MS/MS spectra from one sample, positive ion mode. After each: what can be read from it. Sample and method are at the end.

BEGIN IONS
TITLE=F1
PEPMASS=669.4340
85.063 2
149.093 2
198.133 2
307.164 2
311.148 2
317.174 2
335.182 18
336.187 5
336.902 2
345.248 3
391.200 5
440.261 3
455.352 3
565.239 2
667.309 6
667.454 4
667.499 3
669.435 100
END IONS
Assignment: Ion formula probably C40H61O8+. This scan alone may not settle the call. Observed at 10.6 min.

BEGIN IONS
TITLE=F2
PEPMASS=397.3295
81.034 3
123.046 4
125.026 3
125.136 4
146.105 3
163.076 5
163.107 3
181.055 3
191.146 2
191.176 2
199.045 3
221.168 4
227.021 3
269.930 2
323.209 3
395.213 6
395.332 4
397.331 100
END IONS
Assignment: Small ions: 163.107 C6H15N2O3+, 81.034 C5H5O+. No confident formula. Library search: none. Observed at 10.6 min.

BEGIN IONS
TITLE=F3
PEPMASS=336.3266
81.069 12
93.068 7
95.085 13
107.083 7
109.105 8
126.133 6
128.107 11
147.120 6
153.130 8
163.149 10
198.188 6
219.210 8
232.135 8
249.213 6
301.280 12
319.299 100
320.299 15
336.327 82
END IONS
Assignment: Likely formula C22H41NO ([M+H]+, ion C22H42NO+). Confidence 0.79. Observed at 10.6 min.
Annotated peaks: 95.085: C7H11+; 128.107: C7H14NO+; 163.149: C12H19+ (C10H23NO lost); 219.210: C16H27+ (C6H15NO lost); 319.299: C22H39O+ (NH3 lost); 336.327: C22H42NO+ (precursor)

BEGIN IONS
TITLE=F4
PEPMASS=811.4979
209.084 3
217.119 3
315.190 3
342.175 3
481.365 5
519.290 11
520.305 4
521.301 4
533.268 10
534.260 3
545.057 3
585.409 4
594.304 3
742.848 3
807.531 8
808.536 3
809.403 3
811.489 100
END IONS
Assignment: No confident formula. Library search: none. Observed at 10.6 min.

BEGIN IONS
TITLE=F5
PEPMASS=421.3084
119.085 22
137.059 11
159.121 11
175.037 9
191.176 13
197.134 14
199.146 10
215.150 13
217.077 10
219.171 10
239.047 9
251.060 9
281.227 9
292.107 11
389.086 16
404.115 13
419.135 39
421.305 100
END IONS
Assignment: No confident formula. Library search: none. Observed at 10.6 min.

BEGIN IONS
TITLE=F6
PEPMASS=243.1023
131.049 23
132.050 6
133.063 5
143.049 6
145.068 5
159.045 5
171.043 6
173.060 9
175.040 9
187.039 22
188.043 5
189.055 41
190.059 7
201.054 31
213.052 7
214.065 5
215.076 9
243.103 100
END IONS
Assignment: Mass differences fit C3H6 to 201.054, C4H8 to 187.039, C5H8 to 175.040. No confident formula. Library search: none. Observed at 10.7 min.

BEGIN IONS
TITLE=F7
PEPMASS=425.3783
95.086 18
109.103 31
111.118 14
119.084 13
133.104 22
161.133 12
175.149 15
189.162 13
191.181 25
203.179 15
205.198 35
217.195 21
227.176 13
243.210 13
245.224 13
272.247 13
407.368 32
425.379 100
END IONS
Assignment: The ion is C30H49O+. Observed at 10.8 min.

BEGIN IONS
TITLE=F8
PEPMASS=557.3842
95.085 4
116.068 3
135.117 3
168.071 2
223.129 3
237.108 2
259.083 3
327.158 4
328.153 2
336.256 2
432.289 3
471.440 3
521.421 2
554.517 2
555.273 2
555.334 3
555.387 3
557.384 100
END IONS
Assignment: Ion formula probably C34H53O6+. Observed at 10.8 min.

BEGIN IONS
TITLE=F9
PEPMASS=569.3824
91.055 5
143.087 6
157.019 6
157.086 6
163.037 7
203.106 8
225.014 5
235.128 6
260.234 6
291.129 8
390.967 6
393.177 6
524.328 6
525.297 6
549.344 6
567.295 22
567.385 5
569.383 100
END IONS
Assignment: The ion is C33H54NaO6+. Another ion of the same compound would help confirm this. Observed at 10.8 min.

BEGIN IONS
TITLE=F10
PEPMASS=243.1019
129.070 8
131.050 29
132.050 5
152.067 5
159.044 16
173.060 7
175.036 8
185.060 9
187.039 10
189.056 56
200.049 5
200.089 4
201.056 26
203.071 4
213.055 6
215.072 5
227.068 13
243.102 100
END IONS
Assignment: The ion is C15H15O3+. This scan alone may not settle the call. Observed at 10.8 min.

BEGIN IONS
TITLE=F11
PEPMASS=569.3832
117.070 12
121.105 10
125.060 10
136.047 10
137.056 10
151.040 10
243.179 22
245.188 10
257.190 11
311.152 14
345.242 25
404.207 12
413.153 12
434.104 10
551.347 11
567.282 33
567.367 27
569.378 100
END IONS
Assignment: Ion formula probably C33H54NaO6+. Another ion of the same compound would help confirm this. Observed at 10.8 min.

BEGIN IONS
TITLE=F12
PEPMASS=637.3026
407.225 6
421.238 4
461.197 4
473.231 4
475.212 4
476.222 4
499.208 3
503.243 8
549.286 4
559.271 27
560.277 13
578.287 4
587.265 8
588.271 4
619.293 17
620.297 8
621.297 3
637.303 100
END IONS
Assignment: Ion formula probably C37H41N4O6+. This scan alone may not settle the call. Confidence 0.81. Observed at 10.8 min.
Annotated peaks: 407.225: C29H29NO+•; 461.197: C29H25N4O2+ (C8H16O4 lost); 473.231: C30H33O5+ (C7H8N4O lost); 476.222: C32H30NO3+ (C5H11N3O3 lost); 499.208: C29H29N3O5+•; 549.286: C34H37N4O3+ (C3H4O3 lost); 559.271: C35H35N4O3+ (C2H6O3 lost); 578.287: C35H38N4O4+•; 587.265: C36H35N4O4+ (CH6O2 lost); 588.271: C36H36N4O4+•; 619.293: C37H39N4O5+ (H2O lost); 637.303: C37H41N4O6+ (precursor)

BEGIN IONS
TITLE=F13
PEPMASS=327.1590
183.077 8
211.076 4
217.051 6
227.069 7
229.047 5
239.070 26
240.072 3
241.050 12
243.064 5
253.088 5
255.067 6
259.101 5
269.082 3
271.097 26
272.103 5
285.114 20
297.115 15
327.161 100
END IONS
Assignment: The ion is C20H23O4+. This scan alone may not settle the call. Observed at 10.8 min.

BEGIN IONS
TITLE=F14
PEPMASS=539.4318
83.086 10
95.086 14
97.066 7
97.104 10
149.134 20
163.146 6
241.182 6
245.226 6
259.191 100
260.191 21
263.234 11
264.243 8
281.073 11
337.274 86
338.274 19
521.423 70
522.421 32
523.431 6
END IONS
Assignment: Ion formula probably C32H59O6+. This scan alone may not settle the call. Observed at 10.8 min.

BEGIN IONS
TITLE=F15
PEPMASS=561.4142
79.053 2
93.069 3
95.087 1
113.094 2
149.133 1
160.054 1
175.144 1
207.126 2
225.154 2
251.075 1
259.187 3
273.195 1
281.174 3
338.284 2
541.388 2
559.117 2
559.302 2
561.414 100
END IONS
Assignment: Ion formula probably C32H58NaO6+. Another ion of the same compound would help confirm this. Observed at 10.8 min.

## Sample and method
Sample origin: Citrus sinensis
MS platform: maXis 4G
Preparation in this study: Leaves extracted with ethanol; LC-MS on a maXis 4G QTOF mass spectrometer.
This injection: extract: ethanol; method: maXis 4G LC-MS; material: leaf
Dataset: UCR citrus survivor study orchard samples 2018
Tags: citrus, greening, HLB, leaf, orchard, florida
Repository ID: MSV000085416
